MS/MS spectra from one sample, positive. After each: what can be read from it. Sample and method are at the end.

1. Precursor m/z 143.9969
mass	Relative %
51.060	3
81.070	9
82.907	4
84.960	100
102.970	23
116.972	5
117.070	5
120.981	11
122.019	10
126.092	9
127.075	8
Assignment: Likely inorganic or metal-containing ion. It comes off at 60 s.

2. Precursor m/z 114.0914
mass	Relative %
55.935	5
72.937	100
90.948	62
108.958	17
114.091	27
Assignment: Ion formula probably C6H12NO+. Some main peaks are unassigned, so the spectrum may be mixed. It comes off at 54 s.

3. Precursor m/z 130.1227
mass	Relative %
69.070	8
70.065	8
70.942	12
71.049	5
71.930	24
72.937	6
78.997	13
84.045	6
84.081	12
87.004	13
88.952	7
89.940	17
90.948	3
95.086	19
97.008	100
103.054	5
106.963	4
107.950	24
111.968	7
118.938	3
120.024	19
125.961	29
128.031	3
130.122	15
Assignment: Likely formula C7H15NO ([M+H]+, ion C7H16NO+). Some main peaks are unassigned, so the spectrum may be mixed. It comes off at 69 s.

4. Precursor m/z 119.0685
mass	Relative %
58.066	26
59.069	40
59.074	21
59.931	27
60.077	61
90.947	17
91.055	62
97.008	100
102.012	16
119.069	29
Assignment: Ion formula C8H8N+; adduct and structure open. The selected precursor is its M+1 isotope peak. It comes off at 54 s.

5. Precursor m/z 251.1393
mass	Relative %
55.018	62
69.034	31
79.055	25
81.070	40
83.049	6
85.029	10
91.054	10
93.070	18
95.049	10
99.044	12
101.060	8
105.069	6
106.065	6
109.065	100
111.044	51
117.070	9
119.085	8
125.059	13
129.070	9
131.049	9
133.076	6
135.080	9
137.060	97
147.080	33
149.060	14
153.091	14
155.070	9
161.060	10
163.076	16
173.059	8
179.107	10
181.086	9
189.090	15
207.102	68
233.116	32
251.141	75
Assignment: Candidate ion formulas, none certain: C13H19N2O3+, score 0.65. If right, neutral C13H18N2O3, [M+H]+. Assuming C13H19N2O3+: main product ions: 207.102 C12H15O3+, 181.086 C10H13O3+, 179.107 C11H15O2+, 173.059 C11H9O2+, 163.076 C10H11O2+, 161.060 C10H9O2+, 155.070 C8H11O3+, 153.091 C9H13O2+, 149.060 C9H9O2+, 147.080 C10H11O+, 137.060 C8H9O2+, 135.080 C9H11O+, 133.076 C8H9N2+, 131.049 C9H7O+, 129.070 C10H9+, 125.059 C7H9O2+, 119.085 C9H11+, 117.070 C9H9+, 111.044 C6H7O2+, 109.065 C7H9O+, 106.065 C7H8N+, 105.069 C8H9+, 101.060 C5H9O2+, 99.044 C5H7O2+, 95.049 C6H7O+, 93.070 C7H9+, 91.054 C7H7+, 85.029 C4H5O2+, 83.049 C5H7O+, 81.070 C6H9+, 79.055 C6H7+, 69.034 C4H5O+, 55.018 C3H3O+. It comes off at 67 s.

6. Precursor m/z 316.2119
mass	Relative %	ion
72.081	8	C4H10N+
85.065	6	C5H9O+
102.091	8	C5H12NO+
159.065	16	C7H11O4+
176.091	30	C7H14NO4+
216.123	100	C10H18NO4+
228.160	20	C12H22NO3+
314.324	6
316.212	87	C16H30NO5+ precursor
Assignment: Tentatively COC(=O)CCC(=O)OCCN1C(C)(C)CC(O)CC1(C)C (C16H29NO5, [M+H]+). It comes off at 61 s.
Candidates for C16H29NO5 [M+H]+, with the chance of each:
- COC(=O)CCC(=O)OCCN1C(C)(C)CC(O)CC1(C)C, p=0.63
- C=C(CC(=O)OC)OOCCN1C(C)(C)CC(O)CC1(C)C, p=0.06
- COC(=O)CCC(=O)OCCN1C(C)(C)CCC(O)C1(C)C, p=0.03
- none of these, p=0.28

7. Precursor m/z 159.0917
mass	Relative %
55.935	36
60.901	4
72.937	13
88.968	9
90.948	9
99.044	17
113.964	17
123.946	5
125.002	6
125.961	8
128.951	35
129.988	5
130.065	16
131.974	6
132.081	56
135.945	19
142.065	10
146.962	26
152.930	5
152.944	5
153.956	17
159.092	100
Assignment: Ion formula C10H11N2+; adduct and structure open. It comes off at 52 s.

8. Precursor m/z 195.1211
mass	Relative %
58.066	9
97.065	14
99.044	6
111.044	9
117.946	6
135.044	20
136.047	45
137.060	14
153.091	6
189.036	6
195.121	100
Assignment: Likely formula C11H15NO2 ([M+H]+, ion C11H16NO2+). The selected precursor is its M+1 isotope peak. It comes off at 55 s.

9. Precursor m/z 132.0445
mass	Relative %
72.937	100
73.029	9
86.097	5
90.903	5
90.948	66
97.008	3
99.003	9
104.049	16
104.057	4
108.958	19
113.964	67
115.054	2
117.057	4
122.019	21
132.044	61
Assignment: Ion formula C8H6NO+; adduct and structure open. This ion alone may not settle the call. Some main peaks are unassigned, so the spectrum may be mixed. It comes off at 59 s.

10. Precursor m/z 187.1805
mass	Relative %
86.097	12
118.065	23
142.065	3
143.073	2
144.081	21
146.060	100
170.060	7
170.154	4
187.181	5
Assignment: Likely formula C10H22N2O ([M+H]+, ion C10H23N2O+). Some main peaks are unassigned, so the spectrum may be mixed. It comes off at 54 s.

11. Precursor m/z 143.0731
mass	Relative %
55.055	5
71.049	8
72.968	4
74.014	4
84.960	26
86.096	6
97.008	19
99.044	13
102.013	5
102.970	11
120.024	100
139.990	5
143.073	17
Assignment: Unknown. It comes off at 52 s.

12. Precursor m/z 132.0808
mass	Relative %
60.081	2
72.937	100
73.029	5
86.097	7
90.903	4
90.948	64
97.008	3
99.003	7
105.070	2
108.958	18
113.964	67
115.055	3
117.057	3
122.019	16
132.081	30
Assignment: Ion formula probably C9H10N+. Some main peaks are unassigned, so the spectrum may be mixed. It comes off at 53 s.

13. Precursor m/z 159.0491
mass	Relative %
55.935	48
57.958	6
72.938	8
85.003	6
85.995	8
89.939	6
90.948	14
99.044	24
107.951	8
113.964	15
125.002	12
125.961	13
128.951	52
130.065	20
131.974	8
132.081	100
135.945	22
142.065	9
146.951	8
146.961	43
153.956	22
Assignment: Fragments with one fitting formula: 99.044 C5H7O2+. It comes off at 59 s.

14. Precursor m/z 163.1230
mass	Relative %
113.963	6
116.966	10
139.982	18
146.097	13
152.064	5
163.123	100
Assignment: Ion formula C10H15N2+; adduct and structure open. A better scan would help confirm this. It comes off at 57 s.

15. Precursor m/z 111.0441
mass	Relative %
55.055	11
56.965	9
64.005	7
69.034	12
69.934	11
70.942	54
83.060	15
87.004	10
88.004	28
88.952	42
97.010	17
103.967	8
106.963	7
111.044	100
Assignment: Ion formula probably C6H7O2+. It comes off at 53 s.

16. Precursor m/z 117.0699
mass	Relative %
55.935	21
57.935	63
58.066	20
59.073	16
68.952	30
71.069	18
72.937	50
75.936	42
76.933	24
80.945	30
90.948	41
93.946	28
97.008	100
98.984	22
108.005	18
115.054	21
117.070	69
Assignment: Ion formula probably C9H9+. Some main peaks are unassigned, so the spectrum may be mixed. It comes off at 53 s.

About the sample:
Source given for the study: environmental samples
MS platform: Q Exactive
Method: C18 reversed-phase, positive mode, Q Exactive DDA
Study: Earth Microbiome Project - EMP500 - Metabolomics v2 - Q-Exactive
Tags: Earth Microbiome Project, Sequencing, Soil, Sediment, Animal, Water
